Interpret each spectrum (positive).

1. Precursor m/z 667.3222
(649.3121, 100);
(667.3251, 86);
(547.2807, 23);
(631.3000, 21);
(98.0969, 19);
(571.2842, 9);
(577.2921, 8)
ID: Losses from the precursor: H2O to 649.3121, 2 H2O to 631.3000. Formula candidates: C36H47N2O10+ (83% of fragment height). If right, neutral C36H46N2O10, [M+H]+. Assuming C36H47N2O10+: assigned ions: 649.3121 C36H45N2O9+, 631.3000 C36H43N2O8+, 577.2921 C33H41N2O7+, 547.2807 C32H39N2O6+, 98.0969 C6H12N+. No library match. Observed at 298 s.

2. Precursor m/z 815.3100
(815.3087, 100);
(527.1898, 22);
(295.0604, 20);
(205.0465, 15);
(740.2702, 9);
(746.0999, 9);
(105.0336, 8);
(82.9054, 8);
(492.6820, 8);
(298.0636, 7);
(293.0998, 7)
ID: Best ion formula, uncertain: C39H52NaO17+. A better scan would help confirm this. Observed at 315 s.
Peaks:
  815.3087 = C39H52NaO17+ (precursor)
  295.0604 = C17H11O5+
  293.0998 = C13H18NaO6+
  205.0465 = C9H10NaO4+
  105.0336 = C7H5O+

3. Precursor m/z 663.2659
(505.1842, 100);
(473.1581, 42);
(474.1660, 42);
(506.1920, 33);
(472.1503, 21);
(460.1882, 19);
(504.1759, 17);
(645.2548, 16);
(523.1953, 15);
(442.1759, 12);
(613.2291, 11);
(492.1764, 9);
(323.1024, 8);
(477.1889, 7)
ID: Best ion formula, uncertain: C34H39N4O10+. Observed at 317 s.
Peaks:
  645.2548 = C34H37N4O9+ loss of H2O
  613.2291 = C33H33N4O8+ loss of CH6O2
  523.1953 = C29H31O9+ loss of C5H8N4O
  506.1920 = C27H28N3O7+ loss of C7H11NO3
  504.1759 = C27H26N3O7+ loss of C7H13NO3
  492.1764 = C26H26N3O7+ loss of C8H13NO3
  474.1660 = C26H24N3O6+ loss of C8H15NO4
  472.1503 = C26H22N3O6+ loss of C8H17NO4
  442.1759 = C26H24N3O4+
  323.1024 = C18H15N2O4+

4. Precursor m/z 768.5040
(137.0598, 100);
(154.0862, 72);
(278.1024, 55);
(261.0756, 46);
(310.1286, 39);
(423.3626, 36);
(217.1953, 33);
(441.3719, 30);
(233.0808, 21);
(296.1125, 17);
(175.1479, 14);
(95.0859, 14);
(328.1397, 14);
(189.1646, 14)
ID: Low-mass fragments fit 154.0862 C8H12NO2+, 95.0859 C7H11+. Formula: undetermined. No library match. Observed at 344 s.

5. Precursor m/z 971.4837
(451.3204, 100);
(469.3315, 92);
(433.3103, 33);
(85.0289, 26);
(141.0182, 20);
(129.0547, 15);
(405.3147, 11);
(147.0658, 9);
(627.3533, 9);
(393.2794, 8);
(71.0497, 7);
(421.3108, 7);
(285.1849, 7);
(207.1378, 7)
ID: [M+H]+ of C48H74O20; a weak lead is CC1OC(OC2C(OC3C(OC4CCC5(C)C(CCC6(C)C5CC=C5C7CC(C)(C(=O)O)CC(=O)C7(C)CCC56C)C4(C)CO)OC(C(=O)O)C(O)C3O)OC(CO)C(O)C2O)C(O)C(O)C1O or something close to it. Observed at 310 s.
Peaks:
  627.3533 = C36H51O9+
  469.3315 = C30H45O4+
  451.3204 = C30H43O3+
  433.3103 = C30H41O2+
  421.3108 = C29H41O2+
  405.3147 = C29H41O+
  393.2794 = C27H37O2+
  285.1849 = C19H25O2+
  207.1378 = C13H19O2+
  147.0658 = C6H11O4+
  141.0182 = C6H5O4+
  129.0547 = C6H9O3+
  85.0289 = C4H5O2+
  71.0497 = C4H7O+

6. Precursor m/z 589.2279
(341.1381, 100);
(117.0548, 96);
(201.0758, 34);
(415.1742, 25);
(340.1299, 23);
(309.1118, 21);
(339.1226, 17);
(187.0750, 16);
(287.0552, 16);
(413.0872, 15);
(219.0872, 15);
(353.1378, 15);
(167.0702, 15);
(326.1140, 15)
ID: Best ion formula, uncertain: C30H37O12+. Observed at 318 s.
Peaks:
  415.1742 = C23H27O7+ loss of C7H10O5
  413.0872 = C21H17O9+ loss of C9H20O3
  353.1378 = C21H21O5+
  341.1381 = C20H21O5+
  340.1299 = C20H20O5+•
  339.1226 = C20H19O5+
  326.1140 = C19H18O5+•
  309.1118 = C19H17O4+
  287.0552 = C15H11O6+
  219.0872 = C9H15O6+
  201.0758 = C9H13O5+
  187.0750 = C12H11O2+
  167.0702 = C9H11O3+
  117.0548 = C5H9O3+

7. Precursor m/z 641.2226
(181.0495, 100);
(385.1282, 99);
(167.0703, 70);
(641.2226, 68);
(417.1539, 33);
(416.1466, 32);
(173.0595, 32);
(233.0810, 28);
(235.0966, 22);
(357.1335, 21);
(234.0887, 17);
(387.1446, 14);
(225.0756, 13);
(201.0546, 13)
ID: Best ion formula, uncertain: C33H37O13+. Observed at 321 s.
Peaks:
  641.2226 = C33H37O13+ (precursor)
  417.1539 = C22H25O8+
  416.1466 = C22H24O8+•
  387.1446 = C21H23O7+
  385.1282 = C21H21O7+
  357.1335 = C20H21O6+
  235.0966 = C13H15O4+
  234.0887 = C13H14O4+•
  233.0810 = C13H13O4+
  225.0756 = C11H13O5+
  201.0546 = C12H9O3+
  181.0495 = C9H9O4+
  173.0595 = C11H9O2+
  167.0703 = C9H11O3+

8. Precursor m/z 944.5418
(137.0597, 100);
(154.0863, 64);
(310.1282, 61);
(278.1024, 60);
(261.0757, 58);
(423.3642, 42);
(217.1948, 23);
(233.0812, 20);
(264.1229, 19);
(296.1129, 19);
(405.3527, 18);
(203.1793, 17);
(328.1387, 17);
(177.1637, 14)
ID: Low-mass fragments fit 154.0863 C8H12NO2+. Formula: undetermined. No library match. Observed at 344 s.

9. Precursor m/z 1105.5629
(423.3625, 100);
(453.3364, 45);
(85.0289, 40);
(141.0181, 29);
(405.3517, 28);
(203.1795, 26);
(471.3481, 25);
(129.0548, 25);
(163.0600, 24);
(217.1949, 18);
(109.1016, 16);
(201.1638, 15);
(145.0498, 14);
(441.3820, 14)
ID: Best ion formula, uncertain: C54H87O23+. What was isolated is the M+2 isotope of that ion. Observed at 320 s.

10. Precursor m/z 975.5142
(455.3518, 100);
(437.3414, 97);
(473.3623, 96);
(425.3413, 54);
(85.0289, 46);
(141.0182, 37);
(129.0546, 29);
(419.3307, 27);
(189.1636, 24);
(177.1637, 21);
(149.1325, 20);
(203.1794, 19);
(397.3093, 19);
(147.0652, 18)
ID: [M+H]+ of C48H78O20; a weak lead is CC1OC(OC2C(OC3C(OC4CCC5(C)C(CCC6(C)C5CC=C5C7CC(C)(CO)C(O)C(O)C7(C)CCC56C)C4(C)CO)OC(C(=O)O)C(O)C3O)OC(CO)C(O)C2O)C(O)C(O)C1O or something close to it. Class: Prenol lipids. Observed at 325 s.
Peaks:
  473.3623 = C30H49O4+
  455.3518 = C30H47O3+
  437.3414 = C30H45O2+
  425.3413 = C29H45O2+
  419.3307 = C30H43O+
  397.3093 = C27H41O2+
  203.1794 = C15H23+
  189.1636 = C14H21+
  177.1637 = C13H21+
  149.1325 = C11H17+
  147.0652 = C6H11O4+
  141.0182 = C6H5O4+
  129.0546 = C6H9O3+
  85.0289 = C4H5O2+

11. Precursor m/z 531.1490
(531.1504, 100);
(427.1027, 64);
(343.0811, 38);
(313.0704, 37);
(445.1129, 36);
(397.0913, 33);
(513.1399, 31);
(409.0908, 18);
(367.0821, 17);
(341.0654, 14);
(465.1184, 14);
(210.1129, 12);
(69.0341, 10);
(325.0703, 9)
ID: Best ion formula, uncertain: C26H27O12+. Observed at 334 s.
Peaks:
  531.1504 = C26H27O12+ (precursor)
  513.1399 = C26H25O11+ loss of H2O
  465.1184 = C25H21O9+ loss of CH6O3
  445.1129 = C22H21O10+ loss of C4H6O2
  427.1027 = C22H19O9+ loss of C4H8O3
  409.0908 = C22H17O8+ loss of C4H10O4
  397.0913 = C21H17O8+ loss of C5H10O4
  367.0821 = C20H15O7+ loss of C6H12O5
  343.0811 = C18H15O7+ loss of C8H12O5
  341.0654 = C18H13O7+ loss of C8H14O5
  325.0703 = C18H13O6+
  313.0704 = C17H13O6+
  69.0341 = C4H5O+

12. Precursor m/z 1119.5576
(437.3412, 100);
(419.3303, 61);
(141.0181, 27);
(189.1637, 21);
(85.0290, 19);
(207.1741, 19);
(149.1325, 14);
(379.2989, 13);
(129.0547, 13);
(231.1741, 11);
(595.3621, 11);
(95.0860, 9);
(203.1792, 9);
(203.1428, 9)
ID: [M+H]+ of C54H86O24; a weak lead is Lablaboside B, CC1OC(OC2C(OC3C(OC4CCC5(C)C(CCC6(C)C5CC=C5C7CC(C)(C)CCC7(C(=O)OC7OC(CO)C(O)C(O)C7O)CCC56C)C4(C)CO)OC(C(=O)O)C(O)C3O)OC(CO)C(O)C2O)C(O)C(O)C1O or something close to it. Observed at 299 s.
Peaks:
  437.3412 = C30H45O2+
  419.3303 = C30H43O+
  379.2989 = C27H39O+
  231.1741 = C16H23O+
  207.1741 = C14H23O+
  203.1792 = C15H23+
  203.1428 = C14H19O+
  189.1637 = C14H21+
  149.1325 = C11H17+
  141.0181 = C6H5O4+
  129.0547 = C6H9O3+
  95.0860 = C7H11+
  85.0290 = C4H5O2+

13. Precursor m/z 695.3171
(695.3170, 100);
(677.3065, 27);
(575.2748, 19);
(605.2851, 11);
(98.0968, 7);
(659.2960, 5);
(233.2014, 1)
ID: Losses from the precursor: H2O to 677.3065, 2 H2O to 659.2960. Formula candidates: C37H47N2O11+ (100% of fragment height). If right, neutral C37H46N2O11, [M+H]+. Assuming C37H47N2O11+: peaks explained: 677.3065 C37H45N2O10+, 659.2960 C37H43N2O9+, 605.2851 C34H41N2O8+, 575.2748 C33H39N2O7+, 233.2014 C15H25N2+, 98.0968 C6H12N+. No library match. Observed at 335 s.

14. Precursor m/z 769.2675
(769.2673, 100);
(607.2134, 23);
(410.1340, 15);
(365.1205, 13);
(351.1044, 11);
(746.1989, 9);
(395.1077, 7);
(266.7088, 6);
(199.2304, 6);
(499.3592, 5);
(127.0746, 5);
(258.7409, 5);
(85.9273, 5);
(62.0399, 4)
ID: Likely formula C37H46O16 ([M+Na]+, ion C37H46NaO16+). Class: Lignan glycosides. A better scan would help confirm this. Observed at 304 s.
Peaks:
  769.2673 = C37H46NaO16+ (precursor)
  607.2134 = C31H36NaO11+ loss of C6H10O5
  395.1077 = C29H15O2+
  365.1205 = C16H22NaO8+
  351.1044 = C15H20NaO8+
  127.0746 = C7H11O2+

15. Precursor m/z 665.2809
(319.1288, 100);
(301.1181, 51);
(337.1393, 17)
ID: Best ion formula, uncertain: C31H46NaO14+. A better scan would help confirm this. Observed at 309 s.

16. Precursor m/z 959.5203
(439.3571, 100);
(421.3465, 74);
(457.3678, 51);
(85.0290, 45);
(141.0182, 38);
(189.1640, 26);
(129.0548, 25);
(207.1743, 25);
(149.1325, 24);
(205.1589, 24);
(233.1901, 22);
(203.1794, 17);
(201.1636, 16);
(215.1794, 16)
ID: [M+H]+ of C48H78O19; a weak lead is soyasaponin A3, CC1OC(OC2C(OC3C(OC4CCC5(C)C(CCC6(C)C5CC=C5C7CC(C)(C)C(O)C(O)C7(C)CCC56C)C4(C)CO)OC(C(=O)O)C(O)C3O)OC(CO)C(O)C2O)C(O)C(O)C1O or something close to it. Observed at 340 s.
Ranked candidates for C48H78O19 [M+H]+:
  CC1OC(OC2C(OC3C(OC4CCC5(C)C(CCC6(C)C5CC=C5C7CC(C)(CO)CC(O)C7(C)CCC56C)C4(C)CO)OC(C(=O)O)C(O)C3O)OC(CO)C(O)C2O)C(O)C(O)C1O: 0.20
  soyasaponin A3, CC1OC(OC2C(OC3C(OC4CCC5(C)C(CCC6(C)C5CC=C5C7CC(C)(C)C(O)C(O)C7(C)CCC56C)C4(C)CO)OC(C(=O)O)C(O)C3O)OC(CO)C(O)C2O)C(O)C(O)C1O: 0.10
  none of these: 0.70
Peaks:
  457.3678 = C30H49O3+
  439.3571 = C30H47O2+
  421.3465 = C30H45O+
  233.1901 = C16H25O+
  215.1794 = C16H23+
  207.1743 = C14H23O+
  205.1589 = C14H21O+
  203.1794 = C15H23+
  201.1636 = C15H21+
  189.1640 = C14H21+
  149.1325 = C11H17+
  141.0182 = C6H5O4+
  129.0548 = C6H9O3+
  85.0290 = C4H5O2+

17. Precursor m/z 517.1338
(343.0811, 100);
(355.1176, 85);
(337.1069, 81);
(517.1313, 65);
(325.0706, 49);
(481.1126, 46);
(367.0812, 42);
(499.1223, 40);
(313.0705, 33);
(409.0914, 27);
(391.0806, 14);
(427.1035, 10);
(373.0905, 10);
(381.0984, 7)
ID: Likely formula C25H24O12 ([M+H]+, ion C25H25O12+). Class: Flavonoids. Observed at 329 s.
Peaks:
  517.1313 = C25H25O12+ (precursor)
  499.1223 = C25H23O11+ loss of H2O
  481.1126 = C25H21O10+ loss of 2 H2O
  427.1035 = C22H19O9+ loss of C3H6O3
  409.0914 = C22H17O8+ loss of C3H8O4
  391.0806 = C22H15O7+ loss of C3H10O5
  381.0984 = C21H17O7+ loss of C4H8O5
  373.0905 = C19H17O8+ loss of C6H8O4
  367.0812 = C20H15O7+ loss of C5H10O5
  355.1176 = C20H19O6+ loss of C5H6O6
  343.0811 = C18H15O7+ loss of C7H10O5
  337.1069 = C20H17O5+ loss of C5H8O7
  325.0706 = C18H13O6+ loss of C7H12O6
  313.0705 = C17H13O6+

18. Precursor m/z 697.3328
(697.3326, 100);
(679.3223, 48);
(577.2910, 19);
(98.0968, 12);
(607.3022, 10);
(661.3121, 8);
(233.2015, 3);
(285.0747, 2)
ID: Losses from the precursor: H2O to 679.3223, 2 H2O to 661.3121. Formula candidates: C37H49N2O11+ (96% of fragment height). If right, neutral C37H48N2O11, [M+H]+. Assuming C37H49N2O11+: peaks explained: 679.3223 C37H47N2O10+, 661.3121 C37H45N2O9+, 607.3022 C34H43N2O8+, 577.2910 C33H41N2O7+, 285.0747 C16H13O5+, 233.2015 C15H25N2+, 98.0968 C6H12N+. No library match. Observed at 331 s.

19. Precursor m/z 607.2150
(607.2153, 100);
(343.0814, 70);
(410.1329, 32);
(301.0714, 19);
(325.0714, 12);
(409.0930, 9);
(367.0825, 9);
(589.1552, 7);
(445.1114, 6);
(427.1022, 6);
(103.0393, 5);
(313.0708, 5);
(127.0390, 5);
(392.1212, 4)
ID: Low-mass fragments fit 127.0390 C6H7O3+, 103.0393 C4H7O3+. Formula: undetermined. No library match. Observed at 331 s.

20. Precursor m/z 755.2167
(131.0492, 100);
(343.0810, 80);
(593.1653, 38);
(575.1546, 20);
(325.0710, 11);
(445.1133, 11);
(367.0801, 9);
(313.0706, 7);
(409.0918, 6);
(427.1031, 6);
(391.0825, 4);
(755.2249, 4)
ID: Best ion formula, uncertain: C37H39O17+. Observed at 338 s.
Peaks:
  755.2249 = C37H39O17+ (precursor)
  593.1653 = C31H29O12+ loss of C6H10O5
  575.1546 = C31H27O11+ loss of C6H12O6
  445.1133 = C22H21O10+
  427.1031 = C22H19O9+
  409.0918 = C22H17O8+
  391.0825 = C22H15O7+
  367.0801 = C20H15O7+
  343.0810 = C18H15O7+
  325.0710 = C18H13O6+
  313.0706 = C17H13O6+
  131.0492 = C9H7O+

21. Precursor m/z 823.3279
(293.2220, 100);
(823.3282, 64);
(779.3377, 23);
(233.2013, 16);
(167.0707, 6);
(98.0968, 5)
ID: Best ion formula, uncertain: C41H48N6NaO11+. Observed at 334 s.
Peaks:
  823.3282 = C41H48N6NaO11+ (precursor)
  779.3377 = C40H48N6NaO9+ loss of CO2
  293.2220 = C17H29N2O2+
  233.2013 = C15H25N2+
  167.0707 = C9H11O3+
  98.0968 = C6H12N+

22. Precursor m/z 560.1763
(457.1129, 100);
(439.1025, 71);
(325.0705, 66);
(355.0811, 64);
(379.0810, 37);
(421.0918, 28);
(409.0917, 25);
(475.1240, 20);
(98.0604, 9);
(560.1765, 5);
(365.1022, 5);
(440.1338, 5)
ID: Low-mass fragments fit 98.0604 C5H8NO+. Formula: undetermined. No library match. Observed at 308 s.

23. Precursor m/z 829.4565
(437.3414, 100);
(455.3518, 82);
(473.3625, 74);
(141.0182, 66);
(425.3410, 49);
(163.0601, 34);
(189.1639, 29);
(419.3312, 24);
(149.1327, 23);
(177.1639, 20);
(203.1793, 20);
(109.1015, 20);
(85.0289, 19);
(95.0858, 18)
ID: [M+H]+ of C42H68O16; a weak lead is CC1(CO)CC2C3=CCC4C5(C)CCC(OC6OC(C(=O)O)C(O)C(O)C6OC6OC(CO)C(O)C(O)C6O)C(C)(CO)C5CCC4(C)C3(C)CCC2(C)C(O)C1O or something close to it. Observed at 325 s.
Peaks:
  473.3625 = C30H49O4+
  455.3518 = C30H47O3+
  437.3414 = C30H45O2+
  425.3410 = C29H45O2+
  419.3312 = C30H43O+
  203.1793 = C15H23+
  189.1639 = C14H21+
  177.1639 = C13H21+
  163.0601 = C6H11O5+
  149.1327 = C11H17+
  141.0182 = C6H5O4+
  109.1015 = C8H13+
  95.0858 = C7H11+
  85.0289 = C4H5O2+

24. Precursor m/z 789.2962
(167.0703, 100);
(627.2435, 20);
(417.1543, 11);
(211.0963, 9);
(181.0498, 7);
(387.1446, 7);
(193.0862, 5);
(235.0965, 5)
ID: Likely formula C39H48O17 ([M+H]+, ion C39H49O17+). Class: Lignan glycosides. Observed at 304 s.
Peaks:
  627.2435 = C33H39O12+ loss of C6H10O5
  417.1543 = C22H25O8+
  387.1446 = C21H23O7+
  235.0965 = C13H15O4+
  211.0963 = C11H15O4+
  193.0862 = C11H13O3+
  181.0498 = C9H9O4+
  167.0703 = C9H11O3+

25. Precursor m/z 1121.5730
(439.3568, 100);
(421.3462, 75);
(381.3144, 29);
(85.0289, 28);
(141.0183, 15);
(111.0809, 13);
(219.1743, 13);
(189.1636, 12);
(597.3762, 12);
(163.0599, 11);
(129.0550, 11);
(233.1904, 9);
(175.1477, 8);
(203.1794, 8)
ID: [M+H]+ of C54H88O24; a weak lead is CC1OC(OC2C(OC3C(OC4CCC5(C)C(CCC6(C)C5CC=C5C7CC(C)(C)C(O)C(OC8OC(CO)C(O)C(O)C8O)C7(C)CCC56C)C4(C)CO)OC(C(=O)O)C(O)C3O)OC(CO)C(O)C2O)C(O)C(O)C1O or something close to it. Class: Prenol lipids. Observed at 311 s.
Peaks:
  439.3568 = C30H47O2+
  421.3462 = C30H45O+
  381.3144 = C27H41O+
  233.1904 = C16H25O+
  219.1743 = C15H23O+
  203.1794 = C15H23+
  189.1636 = C14H21+
  175.1477 = C13H19+
  163.0599 = C6H11O5+
  141.0183 = C6H5O4+
  129.0550 = C6H9O3+
  111.0809 = C7H11O+
  85.0289 = C4H5O2+

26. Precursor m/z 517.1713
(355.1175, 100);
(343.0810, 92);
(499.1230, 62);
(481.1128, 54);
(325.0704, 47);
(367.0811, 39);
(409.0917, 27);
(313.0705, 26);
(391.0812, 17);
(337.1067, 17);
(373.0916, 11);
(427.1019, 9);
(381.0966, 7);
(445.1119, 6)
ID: Likely formula C26H28O11 ([M+H]+, ion C26H29O11+). Observed at 330 s.
Peaks:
  445.1119 = C22H21O10+ loss of C4H8O
  427.1019 = C22H19O9+ loss of C4H10O2
  381.0966 = C21H17O7+ loss of C5H12O4
  373.0916 = C19H17O8+ loss of C7H12O3
  367.0811 = C20H15O7+ loss of C6H14O4
  355.1175 = C20H19O6+ loss of C6H10O5
  343.0810 = C18H15O7+ loss of C8H14O4
  337.1067 = C20H17O5+ loss of C6H12O6
  325.0704 = C18H13O6+ loss of C8H16O5
  313.0705 = C17H13O6+

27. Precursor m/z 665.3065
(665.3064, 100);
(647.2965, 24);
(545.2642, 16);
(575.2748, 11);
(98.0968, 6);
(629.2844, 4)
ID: Losses from the precursor: H2O to 647.2965, 2 H2O to 629.2844. Formula candidates: C36H45N2O10+ (96% of fragment height). If right, neutral C36H44N2O10, [M+H]+. Assuming C36H45N2O10+: main product ions: 647.2965 C36H43N2O9+, 629.2844 C36H41N2O8+, 575.2748 C33H39N2O7+, 545.2642 C32H37N2O6+, 98.0968 C6H12N+. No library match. Observed at 327 s.

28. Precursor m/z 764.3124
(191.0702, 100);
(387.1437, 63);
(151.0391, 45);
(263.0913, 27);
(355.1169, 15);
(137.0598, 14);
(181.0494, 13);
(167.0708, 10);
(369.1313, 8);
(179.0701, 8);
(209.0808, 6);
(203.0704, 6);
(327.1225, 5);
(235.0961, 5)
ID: [M+NH4]+ of C37H46O16; a weak lead is COc1cc(C2OC(c3cc(OC)c(OC(CO)C(O)c4ccc(OC5OC(CO)C(O)C(O)C5O)c(OC)c4)c(OC)c3)C3COCC23)ccc1O or something close to it. Class: Lignan glycosides. Observed at 308 s.
Peaks:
  387.1437 = C21H23O7+
  355.1169 = C20H19O6+
  327.1225 = C19H19O5+
  263.0913 = C14H15O5+
  235.0961 = C13H15O4+
  209.0808 = C11H13O4+
  203.0704 = C12H11O3+
  191.0702 = C11H11O3+
  181.0494 = C9H9O4+
  179.0701 = C10H11O3+
  167.0708 = C9H11O3+
  151.0391 = C8H7O3+
  137.0598 = C8H9O2+

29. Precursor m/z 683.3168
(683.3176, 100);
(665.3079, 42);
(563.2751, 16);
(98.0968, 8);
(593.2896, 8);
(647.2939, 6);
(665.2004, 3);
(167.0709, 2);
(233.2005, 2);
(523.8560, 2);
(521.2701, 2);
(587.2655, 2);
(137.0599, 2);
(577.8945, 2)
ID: Losses from the precursor: H2O to 665.3079, 2 H2O to 647.2939. Low-mass fragments fit 167.0709 C9H11O3+, 98.0968 C6H12N+. Formula candidates: C37H46ClF2N4O4+ (83% of fragment height). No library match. Observed at 317 s.

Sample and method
Source: Cytisus scoparius
MS platform: Orbitrap Fusion
Study design: Survey of n-butanol extracts of many plant species and tissues (leaf, stem, flower) collected from a botanical garden, analysed by LC-MS/MS for plant peptides and metabolites. Each species and tissue is mostly a single extract, so the design does not support matched comparisons.
Sample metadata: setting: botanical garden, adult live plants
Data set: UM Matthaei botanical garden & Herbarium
